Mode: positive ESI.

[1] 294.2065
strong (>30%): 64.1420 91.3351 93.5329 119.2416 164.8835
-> Ion formula probably C17H28NO3+. A better scan would help confirm this. Some main peaks are unassigned, so the spectrum may be mixed. Observed at 23.5 min. CE 30.

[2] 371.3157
strong (>30%): 64.0558 88.1122 98.0403 101.0604 [C5H9O2+] 111.0439 [C6H7O2+] 129.0547 [C6H9O3+] 225.8894 358.2959
-> Ion formula probably C22H43O4+. Observed at 23.5 min. CE 30.

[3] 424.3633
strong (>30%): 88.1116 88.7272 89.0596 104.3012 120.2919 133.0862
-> Ion formula probably C22H50NO6+. Observed at 23.6 min. CE 30.

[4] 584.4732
strong (>30%): 89.0596 [C4H9O2+] 133.0858 [C6H13O3+]
medium (5-30%): 101.0707 122.9731 177.1123 [C8H17O4+] 309.8025 371.2276 [C16H35O9+]
-> [M+NH4]+ of C30H62O9; a weak lead is CCCCCCCCCCCCCCOCCOCCOCCOCCOCCOCCOCCOCCO or something close to it. Class: Organooxygen compounds. Observed at 23.5 min. CE 30.
Candidates for C30H62O9 [M+NH4]+, with the chance of each: CCCCCCCCCCCCCCOCCOCCOCCOCCOCCOCCOCCOCCO, p=60% | not listed, p=40%

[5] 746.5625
strong (>30%): 89.0598 [C4H9O2+] 133.0858 [C6H13O3+]
medium (5-30%): 87.0442 [C4H7O2+] 177.1135 211.0511 656.7264 660.1862
-> Likely formula C37H76O13 ([M+NH4]+, ion C37H80NO13+). Class: Organooxygen compounds. Observed at 23.5 min. CE 30.
Candidates for C37H76O13 [M+NH4]+, with the chance of each: CCCCCCCCCCCCCOCCOCCOCCOCCOCCOCCOCCOCCOCCOCCOCCOCCO, p=46% | CC(C)CCCCCCCCCCOCCOCCOCCOCCOCCOCCOCCOCCOCCOCCOCCOCCO, p=4% | not listed, p=50%

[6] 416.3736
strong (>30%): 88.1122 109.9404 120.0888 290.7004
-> The ion is C24H50NO4+. Some main peaks are unassigned, so the spectrum may be mixed. The spectrum may be mixed. Observed at 23.6 min. CE 30.

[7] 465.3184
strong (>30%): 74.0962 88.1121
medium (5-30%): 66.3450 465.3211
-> The ion is C25H46NaO6+. This ion alone may not settle the call. Some main peaks are unassigned, so the spectrum may be mixed. The spectrum may be mixed. Observed at 23.6 min. CE 30.

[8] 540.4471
strong (>30%): 89.0597 133.0860 327.2013 [C14H31O8+]
medium (5-30%): 59.9453 177.1122 343.2806
-> [M+NH4]+ of C28H58O8; a weak lead is CCCCCCCCCCCCCCOCCOCCOCCOCCOCCOCCOCCO or something close to it. Observed at 23.5 min. CE 30.
Candidates for C28H58O8 [M+NH4]+, with the chance of each: CCCCCCCCCCCCCCOCCOCCOCCOCCOCCOCCOCCO, p=59% | not listed, p=41%

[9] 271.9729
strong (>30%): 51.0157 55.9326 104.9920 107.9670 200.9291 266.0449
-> Reads as salt cluster ion (C4H6NO7Na4+). A better scan would help confirm this. The spectrum may be mixed. Observed at 23.5 min. CE 30.

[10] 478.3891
strong (>30%): 88.1120 [C5H14N+]
-> The ion is C29H52NO4+. A better scan would help confirm this. Observed at 23.5 min. CE 30.

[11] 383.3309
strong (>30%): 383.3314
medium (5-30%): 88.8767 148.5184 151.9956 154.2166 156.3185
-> The ion is C27H43O+. A better scan would help confirm this. Observed at 23.5 min. CE 30.

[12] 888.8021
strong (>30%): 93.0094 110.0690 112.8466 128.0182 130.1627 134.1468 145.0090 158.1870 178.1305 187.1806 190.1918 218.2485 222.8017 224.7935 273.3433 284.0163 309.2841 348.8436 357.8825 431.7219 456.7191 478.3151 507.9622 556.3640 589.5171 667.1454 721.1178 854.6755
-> Ion formula probably C56H106NO6+. Some main peaks are unassigned, so the spectrum may be mixed. Observed at 23.5 min. CE 30.

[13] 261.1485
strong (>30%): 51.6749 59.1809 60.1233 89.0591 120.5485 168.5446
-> The ion is C16H21O3+. This ion alone may not settle the call. Some main peaks are unassigned, so the spectrum may be mixed. The spectrum may be mixed. Observed at 23.5 min. CE 30.

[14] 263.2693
strong (>30%): 132.1381 [C7H18NO+]
medium (5-30%): 146.1543 [C8H20NO+]
weak (<5%): 88.1233 105.1915 116.7365
-> Ion formula probably C14H35N2O2+. A better scan would help confirm this. Observed at 23.6 min. CE 30.

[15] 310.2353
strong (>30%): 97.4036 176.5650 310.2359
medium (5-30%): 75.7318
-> The ion is C16H33NNaO3+. This ion alone may not settle the call. Observed at 23.6 min. CE 30.

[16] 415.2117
strong (>30%): 119.0851 [C9H11+]
medium (5-30%): 111.9605 212.9174 213.2658 325.8774 345.7108
-> Ion formula probably C24H31O6+. Observed at 23.5 min. CE 30.
Candidates, with the chance of each: Schizandrin, COc1cc2c(c(OC)c1OC)-c1c(cc(OC)c(OC)c1OC)CC(C)(O)C(C)C2 as [M+H-H2O]+, p=29% | Dimethyldibenzylidene sorbitol, Cc1ccc(C2OC3COC(c4ccc(C)c(C)c4)OC3C(C(O)CO)O2)cc1C as [M+H]+, p=4% | not listed, p=67%

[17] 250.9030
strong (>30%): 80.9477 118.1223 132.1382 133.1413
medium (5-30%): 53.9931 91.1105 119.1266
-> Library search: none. Formula: undetermined. The spectrum may be mixed. Observed at 23.5 min. CE 30.

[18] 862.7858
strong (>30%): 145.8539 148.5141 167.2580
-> Ion formula probably C54H104NO6+. A better scan would help confirm this. Some main peaks are unassigned, so the spectrum may be mixed. Observed at 23.5 min. CE 30.

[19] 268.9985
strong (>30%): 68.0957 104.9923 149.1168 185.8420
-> Reads as salt cluster ion (C6H9O6Na4+). A better scan would help confirm this. The spectrum may be mixed. Observed at 23.5 min. CE 30.

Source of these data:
Sample origin: Caenorhabditis elegans
Instrument: Thermo Orbitrap ID-X Tribrid
Genotype: osm-8(dr170) mutant
Medium: NGM plates with OP50, 51 mM NaCl
Time: day 1 adult
Method: positive mode lipidomics, C18
Material: whole worms (day 1 adults)
Sample metadata: sample source: C.Elegans tissue
Dataset: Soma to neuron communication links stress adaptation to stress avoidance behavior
